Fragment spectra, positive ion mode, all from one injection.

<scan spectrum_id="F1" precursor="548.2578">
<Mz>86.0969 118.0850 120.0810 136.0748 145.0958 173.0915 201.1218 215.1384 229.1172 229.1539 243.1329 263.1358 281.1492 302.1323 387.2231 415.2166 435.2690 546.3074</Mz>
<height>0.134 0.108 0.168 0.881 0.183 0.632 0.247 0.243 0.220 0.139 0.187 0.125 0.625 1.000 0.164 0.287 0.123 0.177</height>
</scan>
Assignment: Low-mass fragments fit 173.0915 C7H13N2O3+, 136.0748 C8H10NO+. Often a marker: 136.0748 (tyrosine immonium); isomers are possible. No formula scored well. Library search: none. Eluted at 214 s.

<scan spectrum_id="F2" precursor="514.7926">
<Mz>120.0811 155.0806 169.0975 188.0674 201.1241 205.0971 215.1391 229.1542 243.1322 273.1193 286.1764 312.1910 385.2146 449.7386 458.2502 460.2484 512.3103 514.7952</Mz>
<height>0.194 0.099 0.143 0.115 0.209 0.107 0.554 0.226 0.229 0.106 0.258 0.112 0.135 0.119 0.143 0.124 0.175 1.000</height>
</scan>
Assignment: Low-mass fragments fit 155.0806 C7H11N2O2+. No formula scored well. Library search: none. Eluted at 210 s.

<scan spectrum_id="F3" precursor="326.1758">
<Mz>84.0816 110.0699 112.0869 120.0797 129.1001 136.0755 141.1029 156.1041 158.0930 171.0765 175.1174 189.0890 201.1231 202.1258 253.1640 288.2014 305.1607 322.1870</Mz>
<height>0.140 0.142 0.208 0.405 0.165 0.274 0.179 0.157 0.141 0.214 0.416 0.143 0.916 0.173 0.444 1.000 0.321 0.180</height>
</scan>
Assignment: Low-mass fragments fit 136.0755 C8H10NO+, 112.0869 C5H10N3+. Often a marker: 136.0755 (tyrosine immonium); isomers are possible. No formula scored well. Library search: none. Eluted at 211 s.

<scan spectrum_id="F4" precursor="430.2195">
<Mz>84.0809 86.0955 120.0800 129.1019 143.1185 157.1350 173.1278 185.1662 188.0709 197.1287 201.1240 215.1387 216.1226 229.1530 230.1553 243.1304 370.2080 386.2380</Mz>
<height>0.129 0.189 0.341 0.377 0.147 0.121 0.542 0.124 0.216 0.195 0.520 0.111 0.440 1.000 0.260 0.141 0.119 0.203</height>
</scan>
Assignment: Low-mass fragments fit 173.1278 C8H17N2O2+, 129.1019 C6H13N2O+, 120.0800 C8H10N+, 86.0955 C5H12N+, 84.0809 C5H10N+. Often a marker: 120.0800 (phenylalanine immonium), 86.0955 (leucine or isoleucine immonium); isomers are possible. No formula scored well. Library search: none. Eluted at 219 s.

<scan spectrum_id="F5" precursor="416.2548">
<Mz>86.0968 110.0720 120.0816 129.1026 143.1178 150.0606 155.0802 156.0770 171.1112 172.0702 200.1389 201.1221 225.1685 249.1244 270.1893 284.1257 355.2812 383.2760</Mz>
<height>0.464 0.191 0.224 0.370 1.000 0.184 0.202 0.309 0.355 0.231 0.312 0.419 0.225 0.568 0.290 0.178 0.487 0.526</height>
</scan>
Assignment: Low-mass fragments fit 143.1178 C7H15N2O+. No formula scored well. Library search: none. Eluted at 209 s.

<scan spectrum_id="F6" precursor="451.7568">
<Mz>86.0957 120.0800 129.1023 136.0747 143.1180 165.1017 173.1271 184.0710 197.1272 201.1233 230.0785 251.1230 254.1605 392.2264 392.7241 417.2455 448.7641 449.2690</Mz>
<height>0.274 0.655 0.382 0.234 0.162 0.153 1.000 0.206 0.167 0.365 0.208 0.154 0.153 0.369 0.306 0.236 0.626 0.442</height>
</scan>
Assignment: Low-mass fragments fit 165.1017 C9H13N2O+, 136.0747 C8H10NO+, 129.1023 C6H13N2O+, 120.0800 C8H10N+, 86.0957 C5H12N+. Often a marker: 136.0747 (tyrosine immonium), 120.0800 (phenylalanine immonium); isomers are possible. No formula scored well. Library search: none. Eluted at 211 s.

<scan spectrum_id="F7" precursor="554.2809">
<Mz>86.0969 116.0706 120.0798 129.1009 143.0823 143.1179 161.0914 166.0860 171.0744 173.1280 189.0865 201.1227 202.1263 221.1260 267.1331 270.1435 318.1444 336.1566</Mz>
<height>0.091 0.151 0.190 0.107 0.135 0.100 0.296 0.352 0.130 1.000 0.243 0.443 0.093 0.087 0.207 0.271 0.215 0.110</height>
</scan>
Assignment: Ion C25H40N5O9+, likely [M+H]+ of C25H39N5O9; structure open. Confidence 0.80. Eluted at 213 s.
Assigned peaks: 318.1444 C16H20N3O4+ | 270.1435 C12H20N3O4+ | 267.1331 C13H19N2O4+ | 201.1227 C9H17N2O3+ | 189.0865 C7H13N2O4+ | 173.1280 C8H17N2O2+ | 171.0744 C5H9N5O2+• | 166.0860 C9H12NO2+ | 161.0914 C6H13N2O3+ | 143.1179 C7H15N2O+ | 129.1009 C6H13N2O+ | 120.0798 C8H10N+ | 116.0706 C5H10NO2+ | 86.0969 C5H12N+

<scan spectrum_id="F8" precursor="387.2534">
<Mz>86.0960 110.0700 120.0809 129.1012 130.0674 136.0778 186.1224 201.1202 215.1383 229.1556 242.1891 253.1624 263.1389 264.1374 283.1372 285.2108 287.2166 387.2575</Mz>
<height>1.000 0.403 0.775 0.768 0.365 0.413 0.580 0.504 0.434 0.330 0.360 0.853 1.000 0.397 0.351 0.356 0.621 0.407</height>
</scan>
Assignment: Low-mass fragments fit 129.1012 C6H13N2O+, 86.0960 C5H12N+. Often a marker: 86.0960 (leucine or isoleucine immonium); isomers are possible. No formula scored well. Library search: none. Eluted at 209 s.

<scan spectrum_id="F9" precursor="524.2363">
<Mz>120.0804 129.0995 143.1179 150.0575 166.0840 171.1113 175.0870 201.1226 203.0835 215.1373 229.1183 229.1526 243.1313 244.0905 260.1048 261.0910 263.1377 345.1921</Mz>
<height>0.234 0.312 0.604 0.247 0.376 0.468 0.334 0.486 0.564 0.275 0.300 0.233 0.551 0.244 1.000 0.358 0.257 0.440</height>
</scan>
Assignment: Low-mass fragments fit 120.0804 C8H10N+. Often a marker: 120.0804 (phenylalanine immonium); isomers are possible. No formula scored well. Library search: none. Eluted at 215 s.

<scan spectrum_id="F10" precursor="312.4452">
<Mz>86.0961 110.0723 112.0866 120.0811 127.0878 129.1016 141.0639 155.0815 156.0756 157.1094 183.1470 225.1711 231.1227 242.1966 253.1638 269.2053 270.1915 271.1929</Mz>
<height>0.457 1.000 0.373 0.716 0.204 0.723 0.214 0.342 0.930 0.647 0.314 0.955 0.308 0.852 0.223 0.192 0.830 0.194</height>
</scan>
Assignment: Low-mass fragments fit 112.0866 C5H10N3+, 86.0961 C5H12N+. Often a marker: 86.0961 (leucine or isoleucine immonium); isomers are possible. No formula scored well. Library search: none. Eluted at 212 s.

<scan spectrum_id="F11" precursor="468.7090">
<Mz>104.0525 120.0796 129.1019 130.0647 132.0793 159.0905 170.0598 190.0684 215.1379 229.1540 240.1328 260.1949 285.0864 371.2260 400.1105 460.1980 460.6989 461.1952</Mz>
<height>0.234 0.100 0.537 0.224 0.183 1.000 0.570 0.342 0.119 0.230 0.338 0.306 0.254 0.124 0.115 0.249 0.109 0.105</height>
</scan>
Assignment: Low-mass fragments fit 159.0905 C10H11N2+, 130.0647 C9H8N+, 129.1019 C6H13N2O+. Often a marker: 159.0905 (tryptophan immonium), 130.0647 (indole methylene); isomers are possible. No formula scored well. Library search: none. Eluted at 218 s.

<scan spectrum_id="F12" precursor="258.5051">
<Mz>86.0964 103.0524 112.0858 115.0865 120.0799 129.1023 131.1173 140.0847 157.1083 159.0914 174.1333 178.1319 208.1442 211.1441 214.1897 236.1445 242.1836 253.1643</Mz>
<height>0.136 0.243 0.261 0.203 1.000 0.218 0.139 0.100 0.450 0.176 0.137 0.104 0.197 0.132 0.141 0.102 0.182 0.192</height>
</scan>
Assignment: No formula scored well. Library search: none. Eluted at 212 s.

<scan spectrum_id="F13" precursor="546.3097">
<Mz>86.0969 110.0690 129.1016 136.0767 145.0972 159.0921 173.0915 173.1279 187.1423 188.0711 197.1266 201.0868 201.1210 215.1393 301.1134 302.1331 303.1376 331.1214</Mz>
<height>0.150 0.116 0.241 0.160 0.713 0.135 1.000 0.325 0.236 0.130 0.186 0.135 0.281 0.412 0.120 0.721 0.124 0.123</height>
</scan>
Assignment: Ion formula probably C24H44N5O9+. Confidence 0.65. Eluted at 209 s.
Assigned peaks: 302.1331 C12H20N3O6+ | 301.1134 C11H17N4O6+ | 201.0868 C8H13N2O4+ | 197.1266 C8H15N5O+• | 173.1279 C8H17N2O2+ | 173.0915 C7H13N2O3+ | 145.0972 C6H13N2O2+ | 129.1016 C6H13N2O+ | 86.0969 C5H12N+

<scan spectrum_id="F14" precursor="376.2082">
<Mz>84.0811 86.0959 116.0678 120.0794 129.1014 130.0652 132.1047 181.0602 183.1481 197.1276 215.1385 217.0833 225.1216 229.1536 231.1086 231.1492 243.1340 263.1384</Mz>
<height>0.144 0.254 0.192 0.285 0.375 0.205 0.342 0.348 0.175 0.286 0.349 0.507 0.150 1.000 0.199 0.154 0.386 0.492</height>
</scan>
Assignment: Low-mass fragments fit 129.1014 C6H13N2O+, 86.0959 C5H12N+. Often a marker: 86.0959 (leucine or isoleucine immonium); isomers are possible. No formula scored well. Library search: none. Eluted at 213 s.

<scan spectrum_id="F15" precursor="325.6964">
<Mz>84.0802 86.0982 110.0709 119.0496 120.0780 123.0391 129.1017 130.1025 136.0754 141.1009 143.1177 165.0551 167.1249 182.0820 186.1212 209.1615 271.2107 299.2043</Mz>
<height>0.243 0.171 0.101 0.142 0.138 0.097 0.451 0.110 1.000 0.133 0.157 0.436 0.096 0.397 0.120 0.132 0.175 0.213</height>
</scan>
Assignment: Low-mass fragments fit 110.0709 C5H8N3+, 84.0802 C5H10N+. Often a marker: 84.0802 (lysine or pipecolate immonium); isomers are possible. No formula scored well. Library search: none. Eluted at 217 s.

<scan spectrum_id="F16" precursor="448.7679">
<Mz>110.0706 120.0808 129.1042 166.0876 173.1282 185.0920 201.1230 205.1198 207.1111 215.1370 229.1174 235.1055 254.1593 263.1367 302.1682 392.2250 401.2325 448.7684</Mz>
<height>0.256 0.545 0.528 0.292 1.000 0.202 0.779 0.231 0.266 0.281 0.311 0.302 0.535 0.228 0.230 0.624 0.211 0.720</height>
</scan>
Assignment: Low-mass fragments fit 173.1282 C8H17N2O2+, 120.0808 C8H10N+, 110.0706 C5H8N3+. Often a marker: 120.0808 (phenylalanine immonium), 110.0706 (histidine immonium); isomers are possible. No formula scored well. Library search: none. Eluted at 212 s.

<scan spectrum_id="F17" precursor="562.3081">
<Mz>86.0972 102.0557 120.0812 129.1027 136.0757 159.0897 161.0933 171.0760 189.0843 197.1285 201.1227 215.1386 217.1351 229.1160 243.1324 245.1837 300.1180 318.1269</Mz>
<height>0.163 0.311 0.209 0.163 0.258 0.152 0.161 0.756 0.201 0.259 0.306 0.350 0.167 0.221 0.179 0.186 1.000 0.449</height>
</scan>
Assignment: Ion formula probably C24H44N5O10+. Confidence 0.72. Eluted at 215 s.
Assigned peaks: 300.1180 C12H18N3O6+ | 243.1324 C11H19N2O4+ | 229.1160 C8H15N5O3+• | 215.1386 C10H19N2O3+ | 201.1227 C9H17N2O3+ | 197.1285 C10H17N2O2+ | 171.0760 C7H11N2O3+ | 161.0933 C9H11N3+• | 136.0757 C8H10NO+ | 129.1027 C6H13N2O+ | 120.0812 C8H10N+

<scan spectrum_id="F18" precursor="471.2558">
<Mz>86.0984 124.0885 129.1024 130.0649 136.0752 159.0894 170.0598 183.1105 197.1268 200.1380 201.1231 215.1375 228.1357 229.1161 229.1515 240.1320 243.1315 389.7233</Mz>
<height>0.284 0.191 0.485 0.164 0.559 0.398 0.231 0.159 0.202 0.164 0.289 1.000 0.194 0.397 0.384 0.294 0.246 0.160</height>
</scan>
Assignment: Ion formula probably C20H35N6O7+. This spectrum alone may not be enough to confirm it. Confidence 0.61. Eluted at 216 s.
Assigned peaks: 243.1315 C9H17N5O3+• | 240.1320 C9H16N6O2+• | 229.1161 C8H15N5O3+• | 215.1375 C10H19N2O3+ | 201.1231 C9H17N2O3+ | 200.1380 C9H18N3O2+ | 197.1268 C10H17N2O2+ | 183.1105 C7H13N5O+• | 170.0598 C11H8NO+ | 136.0752 C8H10NO+ | 130.0649 C9H8N+ | 129.1024 C6H13N2O+
Chance of each structure for C20H34N6O7 [M+H]+: CC(C)CC(NC(=O)C(CCC(N)=O)NC(=O)C1CCCN1C(=O)C(N)CC(N)=O)C(=O)O (in silico): 0.06 | CCC(C)C(NC(=O)C(CCC(N)=O)NC(=O)C1CCCN1C(=O)C(N)CC(N)=O)C(=O)O (in silico): 0.04 | other: 0.90

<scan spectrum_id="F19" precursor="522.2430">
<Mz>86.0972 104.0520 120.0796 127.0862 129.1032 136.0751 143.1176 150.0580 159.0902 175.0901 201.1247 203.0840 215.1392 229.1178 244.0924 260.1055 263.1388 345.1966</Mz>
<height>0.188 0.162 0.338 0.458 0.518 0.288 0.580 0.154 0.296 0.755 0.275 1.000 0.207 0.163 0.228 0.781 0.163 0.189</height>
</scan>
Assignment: Low-mass fragments fit 143.1176 C7H15N2O+, 136.0751 C8H10NO+, 127.0862 C6H11N2O+. Often a marker: 136.0751 (tyrosine immonium); isomers are possible. No formula scored well. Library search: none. Eluted at 217 s.

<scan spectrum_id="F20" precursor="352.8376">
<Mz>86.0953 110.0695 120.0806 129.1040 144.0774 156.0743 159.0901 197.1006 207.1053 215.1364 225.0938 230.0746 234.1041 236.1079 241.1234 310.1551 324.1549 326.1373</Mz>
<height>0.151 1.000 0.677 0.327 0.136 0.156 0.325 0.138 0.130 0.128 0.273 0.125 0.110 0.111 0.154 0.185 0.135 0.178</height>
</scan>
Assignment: Low-mass fragments fit 120.0806 C8H10N+. Often a marker: 120.0806 (phenylalanine immonium); isomers are possible. No formula scored well. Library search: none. Eluted at 216 s.

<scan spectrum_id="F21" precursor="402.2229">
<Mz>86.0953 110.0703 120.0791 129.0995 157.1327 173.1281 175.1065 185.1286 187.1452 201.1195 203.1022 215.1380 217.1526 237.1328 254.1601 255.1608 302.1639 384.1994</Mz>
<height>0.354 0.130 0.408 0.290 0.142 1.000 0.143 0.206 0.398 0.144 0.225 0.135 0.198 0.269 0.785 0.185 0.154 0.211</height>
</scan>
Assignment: Ion formula probably C18H32N3O7+. A better scan would help confirm this. Eluted at 212 s.

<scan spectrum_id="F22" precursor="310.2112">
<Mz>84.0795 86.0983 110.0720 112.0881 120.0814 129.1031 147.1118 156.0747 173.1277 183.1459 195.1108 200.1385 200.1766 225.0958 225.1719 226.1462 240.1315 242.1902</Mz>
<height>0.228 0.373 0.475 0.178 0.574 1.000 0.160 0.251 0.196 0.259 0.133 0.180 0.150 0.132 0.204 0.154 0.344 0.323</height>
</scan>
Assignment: Ion formula probably C16H28N3O3+. This spectrum alone may not be enough to confirm it. Eluted at 208 s.

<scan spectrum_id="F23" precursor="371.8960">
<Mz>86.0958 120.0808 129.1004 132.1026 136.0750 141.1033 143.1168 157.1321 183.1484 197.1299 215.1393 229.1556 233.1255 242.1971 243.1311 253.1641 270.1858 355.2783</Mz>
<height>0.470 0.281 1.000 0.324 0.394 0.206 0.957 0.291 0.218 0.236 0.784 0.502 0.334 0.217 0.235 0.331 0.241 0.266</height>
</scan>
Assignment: Low-mass fragments fit 136.0750 C8H10NO+, 120.0808 C8H10N+, 86.0958 C5H12N+. Often a marker: 136.0750 (tyrosine immonium), 120.0808 (phenylalanine immonium), 86.0958 (leucine or isoleucine immonium); isomers are possible. No formula scored well. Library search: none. Eluted at 213 s.

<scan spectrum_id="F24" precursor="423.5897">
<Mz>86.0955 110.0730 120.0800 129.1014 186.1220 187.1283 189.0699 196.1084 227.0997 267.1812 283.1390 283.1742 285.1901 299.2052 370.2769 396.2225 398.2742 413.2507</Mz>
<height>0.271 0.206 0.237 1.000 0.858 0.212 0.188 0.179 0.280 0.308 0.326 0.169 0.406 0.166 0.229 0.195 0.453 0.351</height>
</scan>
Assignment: Low-mass fragments fit 129.1014 C6H13N2O+, 120.0800 C8H10N+, 86.0955 C5H12N+. Often a marker: 120.0800 (phenylalanine immonium), 86.0955 (leucine or isoleucine immonium); isomers are possible. No formula scored well. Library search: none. Eluted at 211 s.

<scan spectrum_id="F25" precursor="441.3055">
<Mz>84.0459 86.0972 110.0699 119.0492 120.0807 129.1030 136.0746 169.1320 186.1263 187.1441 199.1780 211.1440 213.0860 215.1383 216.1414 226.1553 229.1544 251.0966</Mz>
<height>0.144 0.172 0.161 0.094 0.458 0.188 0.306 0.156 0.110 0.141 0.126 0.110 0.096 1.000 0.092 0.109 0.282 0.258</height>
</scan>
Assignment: Ion formula probably C22H41N4O5+. Confidence 0.57. Eluted at 214 s.
Assigned peaks: 229.1544 C11H21N2O3+ | 215.1383 C10H19N2O3+ | 213.0860 C9H13N2O4+ | 211.1440 C11H19N2O2+ | 187.1441 C9H19N2O2+ | 186.1263 C13H16N+ | 169.1320 C9H17N2O+ | 136.0746 C8H10NO+ | 120.0807 C8H10N+ | 119.0492 C8H7O+ | 110.0699 C5H8N3+

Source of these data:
Organism: Homo sapiens
Acquired on: maXis
Extract: ethyl acetate and methanol
Clinical group: cystic fibrosis
Method: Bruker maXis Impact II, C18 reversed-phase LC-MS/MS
Material: sputum
Study: Longitudinal CF Sputum Samples
Repository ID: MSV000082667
